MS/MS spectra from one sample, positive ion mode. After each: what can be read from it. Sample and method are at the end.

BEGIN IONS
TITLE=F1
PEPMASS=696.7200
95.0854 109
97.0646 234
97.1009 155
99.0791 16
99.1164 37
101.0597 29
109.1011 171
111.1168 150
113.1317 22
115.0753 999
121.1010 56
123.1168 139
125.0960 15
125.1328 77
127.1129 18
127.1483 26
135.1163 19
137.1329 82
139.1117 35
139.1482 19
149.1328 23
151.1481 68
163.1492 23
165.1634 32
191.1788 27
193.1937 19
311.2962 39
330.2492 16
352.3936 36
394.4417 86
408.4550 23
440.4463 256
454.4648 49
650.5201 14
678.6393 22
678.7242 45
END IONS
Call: Low-mass fragments fit 151.1481 C11H19+, 137.1329 C10H17+, 125.1328 C9H17+, 123.1168 C9H15+, 121.1010 C9H13+, 111.1168 C8H15+, 109.1011 C8H13+, 97.1009 C7H13+, 95.0854 C7H11+. Formula: undetermined. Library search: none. Retention 4124 s.

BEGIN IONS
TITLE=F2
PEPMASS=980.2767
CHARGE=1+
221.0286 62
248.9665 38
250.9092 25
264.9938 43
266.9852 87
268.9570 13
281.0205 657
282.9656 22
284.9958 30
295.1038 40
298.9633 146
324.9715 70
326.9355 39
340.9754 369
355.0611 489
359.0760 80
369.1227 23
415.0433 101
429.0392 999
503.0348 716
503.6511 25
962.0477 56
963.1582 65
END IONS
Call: Likely siloxane background ion. A better scan would help confirm this. Estimated probability 0.93. Retention 4101 s.

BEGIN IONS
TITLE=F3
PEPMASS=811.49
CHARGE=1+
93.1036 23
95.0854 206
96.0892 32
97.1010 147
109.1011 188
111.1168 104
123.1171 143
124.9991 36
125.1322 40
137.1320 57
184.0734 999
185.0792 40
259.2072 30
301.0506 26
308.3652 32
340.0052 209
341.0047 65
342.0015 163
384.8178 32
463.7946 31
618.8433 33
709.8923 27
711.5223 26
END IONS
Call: Low-mass fragments fit 137.1320 C10H17+, 123.1171 C9H15+, 111.1168 C8H15+, 109.1011 C8H13+, 97.1010 C7H13+, 95.0854 C7H11+. Formula: undetermined. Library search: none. Retention 4087 s.

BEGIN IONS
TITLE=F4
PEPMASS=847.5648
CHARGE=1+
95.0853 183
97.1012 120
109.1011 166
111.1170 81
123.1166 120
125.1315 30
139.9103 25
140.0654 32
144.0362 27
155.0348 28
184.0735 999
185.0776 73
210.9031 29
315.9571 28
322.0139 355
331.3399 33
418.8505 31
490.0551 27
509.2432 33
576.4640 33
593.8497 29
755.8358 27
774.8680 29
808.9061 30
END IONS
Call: Low-mass fragments fit 123.1166 C9H15+, 111.1170 C8H15+, 109.1011 C8H13+, 97.1012 C7H13+, 95.0853 C7H11+. Formula: undetermined. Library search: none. Retention 4131 s.

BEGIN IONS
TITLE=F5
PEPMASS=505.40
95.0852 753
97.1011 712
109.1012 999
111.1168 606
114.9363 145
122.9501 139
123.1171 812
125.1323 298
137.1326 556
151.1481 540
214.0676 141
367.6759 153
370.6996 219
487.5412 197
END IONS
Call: Low-mass fragments fit 151.1481 C11H19+, 137.1326 C10H17+, 125.1323 C9H17+, 123.1171 C9H15+, 111.1168 C8H15+, 109.1012 C8H13+, 97.1011 C7H13+, 95.0852 C7H11+. Formula: undetermined. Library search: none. Retention 4134 s.

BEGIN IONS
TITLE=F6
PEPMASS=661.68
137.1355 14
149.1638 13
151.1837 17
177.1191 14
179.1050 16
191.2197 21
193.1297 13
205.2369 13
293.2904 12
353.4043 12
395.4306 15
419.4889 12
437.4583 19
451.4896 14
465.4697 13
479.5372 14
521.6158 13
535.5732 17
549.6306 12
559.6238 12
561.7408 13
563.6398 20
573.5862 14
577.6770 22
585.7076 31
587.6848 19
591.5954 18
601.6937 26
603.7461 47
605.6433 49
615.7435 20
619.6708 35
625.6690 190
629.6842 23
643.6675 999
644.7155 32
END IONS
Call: Likely inorganic or metal-containing ion. Estimated probability 0.65. Retention 4123 s.

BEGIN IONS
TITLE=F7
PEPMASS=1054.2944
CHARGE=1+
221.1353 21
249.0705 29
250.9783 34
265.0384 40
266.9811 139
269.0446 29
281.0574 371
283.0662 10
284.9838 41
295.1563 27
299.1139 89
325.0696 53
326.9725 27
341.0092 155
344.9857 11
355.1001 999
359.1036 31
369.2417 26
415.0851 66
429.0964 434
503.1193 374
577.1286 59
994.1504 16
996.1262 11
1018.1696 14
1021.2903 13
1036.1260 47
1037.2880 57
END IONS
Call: Likely siloxane background ion. A better scan would help confirm this. Estimated probability 0.93. Retention 4152 s.

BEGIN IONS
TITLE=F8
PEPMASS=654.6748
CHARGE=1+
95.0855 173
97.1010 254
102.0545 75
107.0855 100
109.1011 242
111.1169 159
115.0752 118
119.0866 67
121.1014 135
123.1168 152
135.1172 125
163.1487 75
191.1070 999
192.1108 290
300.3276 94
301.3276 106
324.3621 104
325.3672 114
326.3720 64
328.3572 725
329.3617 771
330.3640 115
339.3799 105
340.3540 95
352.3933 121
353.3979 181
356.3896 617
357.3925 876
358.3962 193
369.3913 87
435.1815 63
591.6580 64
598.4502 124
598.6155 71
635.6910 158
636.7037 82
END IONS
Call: Low-mass fragments fit 163.1487 C12H19+, 135.1172 C10H15+, 123.1168 C9H15+, 121.1014 C9H13+, 119.0866 C9H11+, 111.1169 C8H15+, 109.1011 C8H13+, 107.0855 C8H11+, 102.0545 C4H8NO2+, 97.1010 C7H13+, 95.0855 C7H11+. Formula: undetermined. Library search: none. Retention 4089 s.

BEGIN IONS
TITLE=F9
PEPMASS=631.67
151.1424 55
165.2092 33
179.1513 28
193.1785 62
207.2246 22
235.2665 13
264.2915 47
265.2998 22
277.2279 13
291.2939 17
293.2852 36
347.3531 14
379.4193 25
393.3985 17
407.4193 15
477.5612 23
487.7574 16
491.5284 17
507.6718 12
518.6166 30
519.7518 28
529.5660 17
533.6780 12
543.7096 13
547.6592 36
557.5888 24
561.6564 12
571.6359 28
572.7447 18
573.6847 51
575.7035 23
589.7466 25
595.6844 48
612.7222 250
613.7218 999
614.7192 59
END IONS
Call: Likely inorganic or metal-containing ion. Estimated probability 0.65. Retention 4137 s.

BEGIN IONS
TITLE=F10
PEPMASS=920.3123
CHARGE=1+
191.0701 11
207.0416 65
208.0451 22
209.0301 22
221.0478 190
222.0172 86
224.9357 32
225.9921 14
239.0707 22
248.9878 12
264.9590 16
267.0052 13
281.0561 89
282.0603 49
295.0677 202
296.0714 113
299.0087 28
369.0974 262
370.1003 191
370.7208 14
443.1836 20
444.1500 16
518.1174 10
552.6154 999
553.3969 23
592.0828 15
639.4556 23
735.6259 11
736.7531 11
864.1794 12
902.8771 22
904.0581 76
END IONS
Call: Likely siloxane background ion. A better scan would help confirm this. Estimated probability 0.93. Retention 4101 s.

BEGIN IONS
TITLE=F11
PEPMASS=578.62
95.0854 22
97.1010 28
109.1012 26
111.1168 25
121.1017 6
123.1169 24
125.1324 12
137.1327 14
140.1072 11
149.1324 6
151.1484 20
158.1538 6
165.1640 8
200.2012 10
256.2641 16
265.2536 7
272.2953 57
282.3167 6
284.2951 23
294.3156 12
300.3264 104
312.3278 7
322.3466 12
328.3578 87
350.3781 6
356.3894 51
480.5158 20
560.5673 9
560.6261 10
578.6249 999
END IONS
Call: Low-mass fragments fit 165.1640 C12H21+, 151.1484 C11H19+, 149.1324 C11H17+, 137.1327 C10H17+, 125.1324 C9H17+, 123.1169 C9H15+, 121.1017 C9H13+, 111.1168 C8H15+, 109.1012 C8H13+, 97.1010 C7H13+, 95.0854 C7H11+. Formula: undetermined. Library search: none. Retention 4090 s.

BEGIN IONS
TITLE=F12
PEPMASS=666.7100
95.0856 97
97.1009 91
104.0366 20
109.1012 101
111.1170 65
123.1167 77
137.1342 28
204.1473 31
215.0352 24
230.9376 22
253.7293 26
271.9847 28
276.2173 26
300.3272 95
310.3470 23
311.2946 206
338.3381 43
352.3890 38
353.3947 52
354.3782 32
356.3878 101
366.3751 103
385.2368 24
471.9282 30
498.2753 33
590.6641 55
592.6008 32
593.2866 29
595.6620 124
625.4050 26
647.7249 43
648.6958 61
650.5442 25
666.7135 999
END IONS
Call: Low-mass fragments fit 123.1167 C9H15+, 111.1170 C8H15+, 109.1012 C8H13+, 97.1009 C7H13+, 95.0856 C7H11+. Formula: undetermined. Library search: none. Retention 4135 s.

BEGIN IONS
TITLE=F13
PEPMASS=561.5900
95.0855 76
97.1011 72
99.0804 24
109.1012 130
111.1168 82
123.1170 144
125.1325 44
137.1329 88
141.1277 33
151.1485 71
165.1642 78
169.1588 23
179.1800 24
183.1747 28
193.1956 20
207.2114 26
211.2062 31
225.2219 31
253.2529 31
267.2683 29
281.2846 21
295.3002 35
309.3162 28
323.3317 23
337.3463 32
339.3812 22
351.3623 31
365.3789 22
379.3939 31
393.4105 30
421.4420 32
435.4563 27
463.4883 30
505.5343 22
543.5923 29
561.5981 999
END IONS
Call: Low-mass fragments fit 165.1642 C12H21+, 151.1485 C11H19+, 141.1277 C9H17O+, 137.1329 C10H17+, 125.1325 C9H17+, 123.1170 C9H15+, 111.1168 C8H15+, 109.1012 C8H13+, 97.1011 C7H13+, 95.0855 C7H11+. Formula: undetermined. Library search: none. Retention 4118 s.

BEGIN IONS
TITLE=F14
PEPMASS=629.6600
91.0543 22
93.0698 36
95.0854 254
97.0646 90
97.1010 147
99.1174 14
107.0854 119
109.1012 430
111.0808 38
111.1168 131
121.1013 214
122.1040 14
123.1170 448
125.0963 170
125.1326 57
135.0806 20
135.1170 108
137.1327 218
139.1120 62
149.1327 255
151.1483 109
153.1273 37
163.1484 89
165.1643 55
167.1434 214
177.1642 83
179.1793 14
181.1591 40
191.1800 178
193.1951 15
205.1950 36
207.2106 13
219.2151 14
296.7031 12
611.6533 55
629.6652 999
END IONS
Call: Low-mass fragments fit 165.1643 C12H21+, 163.1484 C12H19+, 151.1483 C11H19+, 149.1327 C11H17+, 137.1327 C10H17+, 135.1170 C10H15+, 125.1326 C9H17+, 123.1170 C9H15+, 121.1013 C9H13+, 111.1168 C8H15+, 111.0808 C7H11O+, 109.1012 C8H13+, 107.0854 C8H11+, 97.1010 C7H13+, 95.0854 C7H11+, 93.0698 C7H9+. Formula: undetermined. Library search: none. Retention 4146 s.

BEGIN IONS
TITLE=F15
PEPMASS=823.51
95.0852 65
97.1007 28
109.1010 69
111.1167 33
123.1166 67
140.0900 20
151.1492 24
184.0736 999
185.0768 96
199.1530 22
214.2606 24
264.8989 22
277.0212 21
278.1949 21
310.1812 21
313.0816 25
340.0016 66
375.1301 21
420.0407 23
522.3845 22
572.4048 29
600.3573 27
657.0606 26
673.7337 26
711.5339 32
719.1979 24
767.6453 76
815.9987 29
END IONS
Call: Low-mass fragments fit 123.1166 C9H15+, 109.1010 C8H13+, 95.0852 C7H11+. Formula: undetermined. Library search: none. Retention 4140 s.

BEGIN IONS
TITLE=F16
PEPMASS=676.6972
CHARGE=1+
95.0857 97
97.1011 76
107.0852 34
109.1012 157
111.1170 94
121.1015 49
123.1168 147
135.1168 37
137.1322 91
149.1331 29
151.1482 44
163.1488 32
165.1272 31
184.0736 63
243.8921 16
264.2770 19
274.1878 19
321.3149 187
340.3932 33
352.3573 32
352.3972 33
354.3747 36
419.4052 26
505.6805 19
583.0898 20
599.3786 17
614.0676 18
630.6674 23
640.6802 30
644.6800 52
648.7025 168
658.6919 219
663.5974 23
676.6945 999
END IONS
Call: Low-mass fragments fit 163.1488 C12H19+, 151.1482 C11H19+, 149.1331 C11H17+, 137.1322 C10H17+, 135.1168 C10H15+, 123.1168 C9H15+, 121.1015 C9H13+, 111.1170 C8H15+, 109.1012 C8H13+, 107.0852 C8H11+, 97.1011 C7H13+, 95.0857 C7H11+. Formula: undetermined. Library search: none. Retention 4120 s.

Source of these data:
Source: Homo sapiens
MS platform: LTQ Orbitrap Velos
Treatment: mock infection
Method: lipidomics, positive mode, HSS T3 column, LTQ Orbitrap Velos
Time: 36 h
Material: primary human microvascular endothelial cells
Extract: MPLEx chloroform phase (lipids)
Data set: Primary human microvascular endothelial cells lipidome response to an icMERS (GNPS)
